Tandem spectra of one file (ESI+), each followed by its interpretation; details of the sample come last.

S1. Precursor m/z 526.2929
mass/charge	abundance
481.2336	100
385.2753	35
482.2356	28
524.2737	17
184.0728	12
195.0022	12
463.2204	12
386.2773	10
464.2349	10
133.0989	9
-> Neutral losses: C2H7N to 481.2336, C2H8NO4P to 385.2753. Composition C27H45NO7P+; not identified further. Likely class: Glycerophospholipids. A better scan would help confirm this. (p = 0.96). Retention time: 6.3 min.

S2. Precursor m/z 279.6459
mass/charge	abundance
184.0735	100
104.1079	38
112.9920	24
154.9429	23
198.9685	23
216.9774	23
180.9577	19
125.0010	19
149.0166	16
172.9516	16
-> Not annotated. Retention time: 6.3 min.

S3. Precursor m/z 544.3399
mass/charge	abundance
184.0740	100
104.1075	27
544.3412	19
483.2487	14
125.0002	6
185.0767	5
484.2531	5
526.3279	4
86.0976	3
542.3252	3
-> Likely the lipid LPC 20:4 (C28H50NO7P, [M+H]+). (p = 0.73). Retention time: 6.3 min.

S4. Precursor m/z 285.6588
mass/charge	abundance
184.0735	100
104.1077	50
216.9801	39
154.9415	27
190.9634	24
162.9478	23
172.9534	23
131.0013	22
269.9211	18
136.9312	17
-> Reads as inorganic or metal-containing ion. A better scan would help confirm this. (p = 0.70). Retention time: 6.5 min.

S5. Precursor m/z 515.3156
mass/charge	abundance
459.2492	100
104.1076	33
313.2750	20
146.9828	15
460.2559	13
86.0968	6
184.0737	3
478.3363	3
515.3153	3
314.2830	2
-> Low-mass fragments fit 104.1076 C5H14NO+, 86.0968 C5H12N+. Possible markers: 104.1076 (choline). Retention time: 6.5 min.

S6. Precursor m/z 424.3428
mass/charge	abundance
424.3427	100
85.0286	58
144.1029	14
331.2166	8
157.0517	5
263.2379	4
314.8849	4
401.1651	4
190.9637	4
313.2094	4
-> Composition C25H46NO4+; not identified further. A better scan would help confirm this. (p = 0.96). Retention time: 6.6 min.

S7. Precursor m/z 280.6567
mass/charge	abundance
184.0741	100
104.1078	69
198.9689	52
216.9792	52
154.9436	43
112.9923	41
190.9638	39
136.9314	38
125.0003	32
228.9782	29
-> Reads as inorganic or metal-containing ion. A better scan would help confirm this. (p = 0.57). Retention time: 6.7 min.

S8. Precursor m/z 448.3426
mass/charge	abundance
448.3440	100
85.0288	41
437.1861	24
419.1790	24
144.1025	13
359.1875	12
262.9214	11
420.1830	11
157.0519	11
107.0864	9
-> Composition C27H46NO4+; not identified further. Retention time: 6.7 min.

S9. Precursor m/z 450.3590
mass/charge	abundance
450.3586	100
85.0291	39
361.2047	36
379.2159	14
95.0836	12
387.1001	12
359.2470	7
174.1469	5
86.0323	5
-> Composition C27H48NO4+; not identified further. Retention time: 6.9 min.

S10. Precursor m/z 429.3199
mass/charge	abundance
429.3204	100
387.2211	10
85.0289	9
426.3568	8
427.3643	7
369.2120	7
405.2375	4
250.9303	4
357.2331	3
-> Best ion formula, uncertain: C24H45O6+. A better scan would help confirm this. Retention time: 7.2 min.

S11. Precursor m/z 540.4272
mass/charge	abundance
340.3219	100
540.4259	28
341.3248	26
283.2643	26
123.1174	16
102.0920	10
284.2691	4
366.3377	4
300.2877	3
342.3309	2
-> Ion C31H58NO6+, likely [M+H]+ of C31H57NO6; structure open. (p = 0.81). Retention time: 7.4 min.
Ranked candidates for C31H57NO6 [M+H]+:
0.23 CCCCCCCCCCCCCCCC(=O)OCCN1C(C)(C)CC(OC(=O)CCC(=O)O)CC1(C)C (in silico)
0.77 none of these

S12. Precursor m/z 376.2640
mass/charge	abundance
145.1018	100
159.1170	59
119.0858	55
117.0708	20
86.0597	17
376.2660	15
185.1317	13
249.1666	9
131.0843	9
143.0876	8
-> Assigned ions: 159.1170 C12H15+, 145.1018 C11H13+, 119.0858 C9H11+. Ion C26H34NO+, likely [M+H]+ of C26H33NO; structure open. (p = 0.88). Retention time: 7.5 min.

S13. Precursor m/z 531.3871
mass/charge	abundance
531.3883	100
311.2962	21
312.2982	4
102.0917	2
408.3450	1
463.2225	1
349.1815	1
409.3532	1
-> Ion C27H56NaO8+, likely [M+Na]+ of C27H56O8; structure open. Likely class: Organooxygen compounds. This ion alone may not settle the call. (p = 0.71). Retention time: 7.6 min.

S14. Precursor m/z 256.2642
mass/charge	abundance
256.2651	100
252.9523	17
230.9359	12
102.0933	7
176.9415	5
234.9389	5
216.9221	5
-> Composition C16H34NO+; not identified further. A better scan would help confirm this. Retention time: 7.7 min.

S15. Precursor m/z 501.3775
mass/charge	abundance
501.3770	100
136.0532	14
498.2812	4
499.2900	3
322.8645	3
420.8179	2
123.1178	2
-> Ion C26H54NaO7+, likely [M+Na]+ of C26H54O7; structure open. This ion alone may not settle the call. (p = 0.70). Retention time: 8.0 min.

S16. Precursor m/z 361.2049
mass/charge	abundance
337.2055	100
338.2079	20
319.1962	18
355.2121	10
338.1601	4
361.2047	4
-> Neutral losses: C2H2O to 319.1962. Tentative formulas, best first: C21H30ClN2O+ 0.37. Retention time: 8.0 min.

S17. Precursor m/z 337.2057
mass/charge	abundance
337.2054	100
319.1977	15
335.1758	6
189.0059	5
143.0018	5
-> Best ion formula, uncertain: C19H30ClN2O+. A better scan would help confirm this. Retention time: 8.0 min.

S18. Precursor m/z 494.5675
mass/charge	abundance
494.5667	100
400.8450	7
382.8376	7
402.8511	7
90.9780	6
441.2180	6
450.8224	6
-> Best ion formula, uncertain: C34H72N+. A better scan would help confirm this. Retention time: 8.3 min.

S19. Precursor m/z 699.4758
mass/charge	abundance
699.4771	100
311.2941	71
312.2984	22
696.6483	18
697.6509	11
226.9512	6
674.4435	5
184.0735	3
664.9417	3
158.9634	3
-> Best ion formula, uncertain: C37H68N2O8P+. Retention time: 9.0 min.

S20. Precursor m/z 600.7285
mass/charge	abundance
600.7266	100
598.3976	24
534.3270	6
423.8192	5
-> Reads as inorganic or metal-containing ion. A better scan would help confirm this. (p = 0.78). Retention time: 9.1 min.

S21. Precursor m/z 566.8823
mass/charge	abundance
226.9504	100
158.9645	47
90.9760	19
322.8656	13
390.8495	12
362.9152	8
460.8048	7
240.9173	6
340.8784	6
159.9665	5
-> Reads as inorganic or metal-containing ion. (p = 0.80). Retention time: 9.2 min.

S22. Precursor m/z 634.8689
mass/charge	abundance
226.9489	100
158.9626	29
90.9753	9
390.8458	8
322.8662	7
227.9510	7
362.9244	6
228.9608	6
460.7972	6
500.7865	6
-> Reads as inorganic or metal-containing ion. (p = 0.80). Retention time: 9.4 min.

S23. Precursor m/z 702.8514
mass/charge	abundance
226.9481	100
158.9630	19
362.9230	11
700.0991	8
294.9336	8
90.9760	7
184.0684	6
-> Reads as salt cluster ion (C7H14O21P2Na9+). (p = 0.82). Retention time: 9.5 min.

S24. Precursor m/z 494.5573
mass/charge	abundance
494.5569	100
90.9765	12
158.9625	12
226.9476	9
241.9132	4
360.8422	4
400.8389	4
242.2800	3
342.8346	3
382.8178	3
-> Reads as inorganic or metal-containing ion. (p = 0.80). Retention time: 9.6 min.

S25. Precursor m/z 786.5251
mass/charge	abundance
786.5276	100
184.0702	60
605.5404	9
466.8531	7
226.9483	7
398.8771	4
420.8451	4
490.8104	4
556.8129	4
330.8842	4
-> Best ion formula, uncertain: C42H77NO10P+. A better scan would help confirm this. Retention time: 9.6 min.

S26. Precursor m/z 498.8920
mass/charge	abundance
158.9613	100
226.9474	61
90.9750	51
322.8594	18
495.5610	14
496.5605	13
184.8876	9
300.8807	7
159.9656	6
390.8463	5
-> Reads as inorganic or metal-containing ion. (p = 0.80). Retention time: 9.7 min.

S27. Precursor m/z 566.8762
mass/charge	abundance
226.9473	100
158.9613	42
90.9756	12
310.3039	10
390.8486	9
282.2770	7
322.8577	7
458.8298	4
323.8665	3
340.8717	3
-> Reads as inorganic or metal-containing ion. (p = 0.80). Retention time: 9.7 min.

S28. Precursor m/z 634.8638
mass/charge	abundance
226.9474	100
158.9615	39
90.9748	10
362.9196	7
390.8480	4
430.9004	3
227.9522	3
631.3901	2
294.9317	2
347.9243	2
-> Reads as inorganic or metal-containing ion. (p = 0.80). Retention time: 9.9 min.

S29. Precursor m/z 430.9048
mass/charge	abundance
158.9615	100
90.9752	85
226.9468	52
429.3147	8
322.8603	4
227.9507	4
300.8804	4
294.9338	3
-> Reads as inorganic or metal-containing ion. (p = 0.80). Retention time: 10.0 min.

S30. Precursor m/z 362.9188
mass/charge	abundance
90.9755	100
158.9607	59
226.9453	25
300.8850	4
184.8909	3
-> Reads as inorganic or metal-containing ion. (p = 0.80). Retention time: 10.1 min.

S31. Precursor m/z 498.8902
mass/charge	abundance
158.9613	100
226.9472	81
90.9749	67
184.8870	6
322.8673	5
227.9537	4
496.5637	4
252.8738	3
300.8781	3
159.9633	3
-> Reads as inorganic or metal-containing ion. (p = 0.80). Retention time: 10.2 min.

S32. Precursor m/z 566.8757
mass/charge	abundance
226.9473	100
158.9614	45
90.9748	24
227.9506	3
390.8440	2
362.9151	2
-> Reads as inorganic or metal-containing ion. (p = 0.80). Retention time: 10.2 min.

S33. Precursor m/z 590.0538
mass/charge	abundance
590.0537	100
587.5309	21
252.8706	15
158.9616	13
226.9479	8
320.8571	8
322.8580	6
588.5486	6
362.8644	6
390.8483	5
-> Reads as inorganic or metal-containing ion. (p = 0.80). Retention time: 10.3 min.

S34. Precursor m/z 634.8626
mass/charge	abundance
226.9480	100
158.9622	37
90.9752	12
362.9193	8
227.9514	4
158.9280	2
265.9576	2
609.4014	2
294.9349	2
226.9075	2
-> Reads as inorganic or metal-containing ion. (p = 0.80). Retention time: 10.5 min.

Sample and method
Species: Mus musculus
MS platform: impact
Preparation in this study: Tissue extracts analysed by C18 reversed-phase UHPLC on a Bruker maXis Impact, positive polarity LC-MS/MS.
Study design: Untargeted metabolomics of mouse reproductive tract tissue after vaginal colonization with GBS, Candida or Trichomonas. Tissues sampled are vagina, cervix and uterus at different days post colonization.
Material: uterus
Treatment: Trichomonas colonization
Method: C18 RP-UHPLC positive maXis Impact
Tags: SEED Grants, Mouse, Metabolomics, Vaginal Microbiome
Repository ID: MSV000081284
